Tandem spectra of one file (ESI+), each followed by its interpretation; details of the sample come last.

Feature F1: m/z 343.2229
343.224	999 C20H32NaO3+ (precursor)
105.069	249 C8H9+
341.244	205
341.319	71
109.100	54 C8H13+
Assignment: Ion C20H32NaO3+, likely [M+Na]+ of C20H32O3; structure open. tR 14.2 min.

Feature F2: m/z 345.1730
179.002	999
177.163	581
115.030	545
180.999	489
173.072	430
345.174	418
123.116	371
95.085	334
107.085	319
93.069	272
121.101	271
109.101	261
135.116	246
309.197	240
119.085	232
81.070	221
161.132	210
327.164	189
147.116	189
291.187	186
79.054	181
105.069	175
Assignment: Neutral losses: H2O to 327.164, HCl to 309.197. Small ions: 161.132 C12H17+, 147.116 C11H15+, 135.116 C10H15+, 123.116 C9H15+, 121.101 C9H13+, 119.085 C9H11+, 109.101 C8H13+, 107.085 C8H11+, 105.069 C8H9+, 95.085 C7H11+, 93.069 C7H9+, 81.070 C6H9+, 79.054 C6H7+. Formula candidates: C19H31Cl2O+ (94% of fragment height). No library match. tR 13.8 min.

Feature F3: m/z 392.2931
105.069	999 C8H9+
392.293	463 C27H38NO+ (precursor)
321.235	349
122.096	289 C8H12N+
95.085	116 C7H11+
93.070	115 C7H9+
79.054	112 C6H7+
91.054	107 C7H7+
107.085	103 C8H11+
145.100	98 C11H13+
Assignment: Tentative composition C27H38NO+. Likely class: Fatty Acyls. tR 13.7 min.

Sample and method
Sample origin: Callyspongia (sponge)
Run details: method: C18 reversed phase, positive ESI, Bruker ImpactII Qq-TOF; material: frozen sponge tissue; extract: dichloromethane-methanol (1:1); setting: Solomon Islands
Dataset: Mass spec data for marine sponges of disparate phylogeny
Tags: Marine sponge, Natural products
